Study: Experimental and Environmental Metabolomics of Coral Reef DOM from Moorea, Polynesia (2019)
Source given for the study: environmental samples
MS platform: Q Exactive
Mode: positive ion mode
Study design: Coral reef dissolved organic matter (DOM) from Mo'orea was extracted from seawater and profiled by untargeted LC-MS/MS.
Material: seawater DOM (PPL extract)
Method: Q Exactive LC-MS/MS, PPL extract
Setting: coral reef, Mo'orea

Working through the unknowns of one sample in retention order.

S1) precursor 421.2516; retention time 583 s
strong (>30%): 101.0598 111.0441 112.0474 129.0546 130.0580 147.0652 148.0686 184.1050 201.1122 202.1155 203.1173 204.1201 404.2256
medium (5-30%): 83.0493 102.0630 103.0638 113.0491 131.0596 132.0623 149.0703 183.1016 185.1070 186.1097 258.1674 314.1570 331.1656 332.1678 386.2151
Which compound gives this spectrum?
Reads as magnesium adduct ion (MgC18H39NO8+).

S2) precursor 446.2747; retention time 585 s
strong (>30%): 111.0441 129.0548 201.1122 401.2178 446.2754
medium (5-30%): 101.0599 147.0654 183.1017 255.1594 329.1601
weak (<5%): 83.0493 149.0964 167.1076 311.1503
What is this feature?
Mass differences fit C2H7N to 401.2178. Fragments: 401.2178 C20H33O8+, 201.1122 C10H17O4+. Ion formula probably C22H40NO8+.

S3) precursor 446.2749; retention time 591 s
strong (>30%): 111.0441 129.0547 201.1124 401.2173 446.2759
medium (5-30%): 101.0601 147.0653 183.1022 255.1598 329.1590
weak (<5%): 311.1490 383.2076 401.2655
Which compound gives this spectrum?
Mass differences fit C2H7N to 401.2173. Fragment formulas: 401.2173 C20H33O8+, 201.1124 C10H17O4+, 111.0441 C6H7O2+. Ion formula probably C22H40NO8+.

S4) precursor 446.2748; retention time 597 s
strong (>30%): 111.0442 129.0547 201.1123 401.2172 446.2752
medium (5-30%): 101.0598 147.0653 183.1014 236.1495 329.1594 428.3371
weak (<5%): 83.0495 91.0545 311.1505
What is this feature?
Mass differences fit C2H7N to 401.2172. Peaks explained: 401.2172 C20H33O8+, 201.1123 C10H17O4+. Ion formula probably C22H40NO8+.

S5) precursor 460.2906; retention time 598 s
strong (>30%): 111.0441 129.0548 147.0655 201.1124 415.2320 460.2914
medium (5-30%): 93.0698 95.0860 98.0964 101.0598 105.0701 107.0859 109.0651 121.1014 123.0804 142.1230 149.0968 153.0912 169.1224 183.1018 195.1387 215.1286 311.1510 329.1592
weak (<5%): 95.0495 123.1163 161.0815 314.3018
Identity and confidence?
Mass differences fit C2H7N to 415.2320. Ion formula probably C23H42NO8+.

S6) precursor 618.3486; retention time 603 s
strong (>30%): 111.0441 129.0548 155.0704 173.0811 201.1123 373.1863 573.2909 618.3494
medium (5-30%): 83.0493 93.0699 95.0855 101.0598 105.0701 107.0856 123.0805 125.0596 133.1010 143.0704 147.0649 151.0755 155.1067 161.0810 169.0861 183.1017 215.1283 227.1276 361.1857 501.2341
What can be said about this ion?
Mass differences fit C2H7N to 573.2909. Peaks explained: 573.2909 C28H45O12+, 173.0811 C8H13O4+. [M+NH4]+ of C30H48O12; a weak lead is (AA-BD)3 cyclic, O=C1CCCCC(=O)OCCCCOC(=O)CCCCC(=O)OCCCCOC(=O)CCCCC(=O)OCCCCO1 or something close to it.
Ranked candidates for C30H48O12 [M+NH4]+: (AA-BD)3 cyclic, O=C1CCCCC(=O)OCCCCOC(=O)CCCCC(=O)OCCCCOC(=O)CCCCC(=O)OCCCCO1, p=19% | other, p=81%

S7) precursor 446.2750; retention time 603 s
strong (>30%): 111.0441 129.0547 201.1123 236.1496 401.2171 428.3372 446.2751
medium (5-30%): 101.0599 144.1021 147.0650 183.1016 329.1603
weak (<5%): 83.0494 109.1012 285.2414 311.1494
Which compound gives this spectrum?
Mass differences fit C2H7N to 401.2171. Assigned ions: 401.2171 C20H33O8+, 236.1496 C10H22NO5+, 201.1123 C10H17O4+, 111.0441 C6H7O2+. Ion formula probably C22H40NO8+.

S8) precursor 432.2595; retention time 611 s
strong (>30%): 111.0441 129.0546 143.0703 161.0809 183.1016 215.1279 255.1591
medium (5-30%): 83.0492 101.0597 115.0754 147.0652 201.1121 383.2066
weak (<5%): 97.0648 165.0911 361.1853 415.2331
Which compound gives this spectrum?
Assigned ions: 215.1279 C11H19O4+, 183.1016 C10H15O3+, 143.0703 C7H11O3+, 111.0441 C6H7O2+. [M+NH4]+ of C21H34O8; a weak lead is 1,4,11,16-tetraoxacyclopentacosane-5,10,17,25-tetrone, O=C1CCCCCCCC(=O)OCCOC(=O)CCCCC(=O)OCCCCO1 or something close to it.
